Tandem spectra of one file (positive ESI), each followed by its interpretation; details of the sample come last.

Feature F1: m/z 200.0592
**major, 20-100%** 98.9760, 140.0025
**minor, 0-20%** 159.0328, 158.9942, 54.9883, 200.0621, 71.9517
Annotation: Likely calcium adduct ion: CaC7H14NO3+. Retention 0.9 min.

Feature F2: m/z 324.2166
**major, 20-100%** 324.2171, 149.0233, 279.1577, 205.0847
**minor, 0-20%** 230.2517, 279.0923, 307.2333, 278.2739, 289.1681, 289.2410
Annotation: Composition C18H30NO4+; not identified further. A better scan would help confirm this. Retention 0.9 min.
Assigned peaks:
  324.2171: precursor
  279.1577: C16H23O4+ loss of C2H7N
  149.0233: C8H5O3+

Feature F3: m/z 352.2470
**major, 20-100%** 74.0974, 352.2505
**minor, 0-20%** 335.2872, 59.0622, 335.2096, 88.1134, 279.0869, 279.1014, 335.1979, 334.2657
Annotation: Fragments with one fitting formula: 74.0974 C4H12N+. Ranked ion formulas (unconfirmed): C20H34NO4+ (45% of fragment height). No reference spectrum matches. Retention 1.0 min.

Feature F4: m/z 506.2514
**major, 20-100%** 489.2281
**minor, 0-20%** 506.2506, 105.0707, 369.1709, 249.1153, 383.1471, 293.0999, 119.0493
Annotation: Ion formula probably C30H36NO6+. Retention 1.5 min.
Assigned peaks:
  506.2506: precursor
  489.2281: C30H33O6+ loss of NH3
  383.1471: C22H23O6+
  369.1709: C22H25O5+
  105.0707: C8H9+

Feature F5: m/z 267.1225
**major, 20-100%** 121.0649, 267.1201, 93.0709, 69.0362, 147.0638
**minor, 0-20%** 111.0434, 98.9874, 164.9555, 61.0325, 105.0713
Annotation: Ion formula probably C14H19O5+. A better scan would help confirm this. Retention 0.5 min.
Possible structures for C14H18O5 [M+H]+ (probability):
  0.05 COc1ccc(COC2OC(C)C(O)C3OC23)cc1
  0.05 4-Rhamnosyl-phenylethylene, C=Cc1ccc(OC2OC(C)C(O)C(O)C2O)cc1
  0.90 other
Assigned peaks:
  267.1201: precursor
  147.0638: C6H11O4+
  121.0649: C8H9O+
  111.0434: C6H7O2+
  93.0709: C7H9+

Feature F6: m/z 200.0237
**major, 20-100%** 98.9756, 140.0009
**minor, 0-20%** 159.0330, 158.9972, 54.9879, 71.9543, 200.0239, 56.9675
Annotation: Likely calcium adduct ion: CaC6H10NO4+. Retention 1.1 min.

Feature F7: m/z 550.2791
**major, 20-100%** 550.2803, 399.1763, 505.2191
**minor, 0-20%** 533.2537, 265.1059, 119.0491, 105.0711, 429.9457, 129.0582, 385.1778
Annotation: Mass differences fit NH3 to 533.2537, C2H7N to 505.2191. Fragments with one fitting formula: 105.0711 C8H9+. No formula scored well. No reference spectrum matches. Retention 1.1 min.

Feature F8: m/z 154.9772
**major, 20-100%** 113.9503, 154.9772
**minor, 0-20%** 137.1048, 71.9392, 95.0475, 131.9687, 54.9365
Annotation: Reads as inorganic or metal-containing ion. Retention 1.1 min.

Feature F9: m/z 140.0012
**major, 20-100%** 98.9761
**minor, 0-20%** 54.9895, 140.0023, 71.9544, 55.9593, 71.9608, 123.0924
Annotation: Reads as inorganic or metal-containing ion. Retention 1.0 min.

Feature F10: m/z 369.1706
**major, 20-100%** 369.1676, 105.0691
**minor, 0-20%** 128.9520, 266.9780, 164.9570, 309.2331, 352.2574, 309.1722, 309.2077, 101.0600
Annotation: Ion formula probably C22H25O5+. This ion alone may not settle the call. Retention 0.5 min.

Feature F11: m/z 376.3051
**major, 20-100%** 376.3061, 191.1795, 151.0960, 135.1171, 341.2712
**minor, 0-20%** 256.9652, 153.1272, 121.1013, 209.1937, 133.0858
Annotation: Ion formula probably C20H42NO5+. Retention 0.8 min.
Assigned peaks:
  376.3061: precursor
  191.1795: C14H23+
  153.1272: C10H17O+
  151.0960: C6H15O4+
  135.1171: C10H15+
  121.1013: C9H13+

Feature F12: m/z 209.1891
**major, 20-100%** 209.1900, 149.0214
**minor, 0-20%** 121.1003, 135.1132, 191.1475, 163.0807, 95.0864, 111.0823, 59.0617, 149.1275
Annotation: Composition C14H25O+; not identified further. A better scan would help confirm this. Retention 0.9 min.

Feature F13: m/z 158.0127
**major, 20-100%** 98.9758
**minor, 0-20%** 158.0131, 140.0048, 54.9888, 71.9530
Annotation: Reads as inorganic or metal-containing ion. Retention 1.0 min.

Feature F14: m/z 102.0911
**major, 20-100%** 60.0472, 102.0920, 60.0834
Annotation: Ion formula probably C5H12NO+. Retention 1.3 min.

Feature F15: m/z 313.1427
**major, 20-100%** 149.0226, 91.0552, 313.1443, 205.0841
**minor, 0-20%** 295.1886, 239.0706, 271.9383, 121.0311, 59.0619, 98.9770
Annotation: [M+H]+ of C19H20O4; probably Benzyl butyl phthalate, CCCCOC(=O)c1ccccc1C(=O)OCc1ccccc1 or a near isomer. Class: Benzene and substituted derivatives. Retention 1.3 min.
Possible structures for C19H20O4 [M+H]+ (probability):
  0.45 Benzyl butyl phthalate, CCCCOC(=O)c1ccccc1C(=O)OCc1ccccc1
  0.55 other
Assigned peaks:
  313.1443: precursor
  239.0706: C15H11O3+ loss of C4H10O
  205.0841: C12H13O3+
  149.0226: C8H5O3+
  91.0552: C7H7+

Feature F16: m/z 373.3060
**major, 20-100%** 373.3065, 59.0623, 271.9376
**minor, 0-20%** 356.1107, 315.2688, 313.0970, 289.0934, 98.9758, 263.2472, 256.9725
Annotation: Ion formula probably C20H41N2O4+. This ion alone may not settle the call. Retention 0.9 min.

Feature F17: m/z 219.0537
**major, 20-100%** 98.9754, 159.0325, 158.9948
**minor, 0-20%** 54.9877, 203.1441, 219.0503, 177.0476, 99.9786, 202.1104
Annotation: Reads as metal adduct ion. Retention 1.4 min.

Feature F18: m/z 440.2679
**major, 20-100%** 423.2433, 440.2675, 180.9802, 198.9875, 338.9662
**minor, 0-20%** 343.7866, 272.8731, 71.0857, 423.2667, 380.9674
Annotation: [M+NH4]+ of C20H38O7S, probably Docusate, CCCCC(CC)COC(=O)CC(C(=O)OCC(CC)CCCC)S(=O)(=O)O. Retention 1.1 min.
Possible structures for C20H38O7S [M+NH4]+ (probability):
  0.73 Docusate, CCCCC(CC)COC(=O)CC(C(=O)OCC(CC)CCCC)S(=O)(=O)O
  0.04 1,4-dioctoxy-1,4-dioxobutane-2-sulfonic acid, CCCCCCCCOC(=O)CC(C(=O)OCCCCCCCC)S(=O)(=O)O
  0.23 other
Assigned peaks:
  440.2675: precursor
  423.2433: C20H39O7S+ loss of NH3
  180.9802: C4H5O6S+
  71.0857: C5H11+

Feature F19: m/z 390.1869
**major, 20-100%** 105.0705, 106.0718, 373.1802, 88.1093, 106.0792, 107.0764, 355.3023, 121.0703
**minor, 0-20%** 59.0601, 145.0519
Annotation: Fragments with one fitting formula: 105.0705 C8H9+, 59.0601 C2H7N2+. No formula scored well. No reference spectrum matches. Retention 0.5 min.

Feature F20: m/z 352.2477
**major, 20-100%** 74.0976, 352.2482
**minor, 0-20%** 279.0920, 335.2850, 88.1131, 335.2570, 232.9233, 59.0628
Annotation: Ion formula probably C20H34NO4+. A better scan would help confirm this. Retention 1.5 min.
Assigned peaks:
  352.2482: precursor
  74.0976: C4H12N+

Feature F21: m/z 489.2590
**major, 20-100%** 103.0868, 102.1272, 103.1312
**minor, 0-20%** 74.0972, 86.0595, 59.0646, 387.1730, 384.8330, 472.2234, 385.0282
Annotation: Ion formula probably C26H37N2O7+. This ion alone may not settle the call. Retention 0.6 min.
Assigned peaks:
  387.1730: C24H23N2O3+
  103.0868: C4H11N2O+
  102.1272: C6H16N+
  86.0595: C4H8NO+
  74.0972: C4H12N+

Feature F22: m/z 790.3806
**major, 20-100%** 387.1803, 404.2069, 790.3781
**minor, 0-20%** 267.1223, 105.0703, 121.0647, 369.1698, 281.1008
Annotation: Ion C44H56NO12+, likely [2M+NH4]+ of C22H26O6; structure open. This ion alone may not settle the call. Retention 0.5 min.
Assigned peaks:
  790.3781: precursor
  404.2069: C22H30NO6+
  387.1803: C22H27O6+
  267.1223: C14H19O5+
  105.0703: C8H9+

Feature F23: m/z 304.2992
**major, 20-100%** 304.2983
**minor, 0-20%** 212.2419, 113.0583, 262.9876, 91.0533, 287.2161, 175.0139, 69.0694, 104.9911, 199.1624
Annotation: Ion formula probably C21H38N+. Retention 1.1 min.

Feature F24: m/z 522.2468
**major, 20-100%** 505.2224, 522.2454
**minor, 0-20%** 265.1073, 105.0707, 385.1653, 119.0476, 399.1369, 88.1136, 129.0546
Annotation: Mass differences fit NH3 to 505.2224. Fragments with one fitting formula: 105.0707 C8H9+. No formula scored well. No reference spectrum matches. Retention 1.0 min.

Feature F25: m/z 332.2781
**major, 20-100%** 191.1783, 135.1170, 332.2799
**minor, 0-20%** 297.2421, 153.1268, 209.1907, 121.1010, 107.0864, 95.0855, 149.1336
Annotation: Ion C18H38NO4+, likely [M+NH4]+ of C18H34O4; structure open. Retention 0.8 min.

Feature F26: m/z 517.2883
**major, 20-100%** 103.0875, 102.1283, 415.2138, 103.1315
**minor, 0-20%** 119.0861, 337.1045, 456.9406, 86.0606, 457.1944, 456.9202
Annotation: Fragments with one fitting formula: 119.0861 C9H11+, 103.0875 C4H11N2O+, 102.1283 C6H16N+. No formula scored well. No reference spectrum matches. Retention 0.7 min.

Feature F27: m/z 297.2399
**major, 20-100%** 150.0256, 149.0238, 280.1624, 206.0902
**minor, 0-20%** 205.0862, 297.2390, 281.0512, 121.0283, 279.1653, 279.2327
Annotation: Ion formula probably C18H33O3+. The call may need more than this one scan. Some main peaks are unassigned, so the spectrum may be mixed. Retention 0.8 min.

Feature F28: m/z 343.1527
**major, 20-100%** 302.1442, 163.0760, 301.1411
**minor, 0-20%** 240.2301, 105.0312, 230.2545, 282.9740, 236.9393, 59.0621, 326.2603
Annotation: Ion formula probably C20H23O5+. Some main peaks are unassigned, so the spectrum may be mixed. Retention 1.0 min.

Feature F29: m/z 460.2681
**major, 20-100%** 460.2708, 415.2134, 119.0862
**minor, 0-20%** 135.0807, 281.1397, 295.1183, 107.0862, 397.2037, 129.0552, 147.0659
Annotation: Ion formula probably C26H38NO6+. Retention 0.7 min.
Assigned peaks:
  460.2708: precursor
  415.2134: C24H31O6+ loss of C2H7N
  281.1397: C15H21O5+
  135.0807: C9H11O+
  119.0862: C9H11+

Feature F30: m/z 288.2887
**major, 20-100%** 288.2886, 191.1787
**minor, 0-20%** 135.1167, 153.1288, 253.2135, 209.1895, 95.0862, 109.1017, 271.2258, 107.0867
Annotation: No formula scored well. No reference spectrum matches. Retention 0.8 min.

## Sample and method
Species: Mus musculus
Strain: C57BL/6
Material: lipid standards
Run type: standard
Project: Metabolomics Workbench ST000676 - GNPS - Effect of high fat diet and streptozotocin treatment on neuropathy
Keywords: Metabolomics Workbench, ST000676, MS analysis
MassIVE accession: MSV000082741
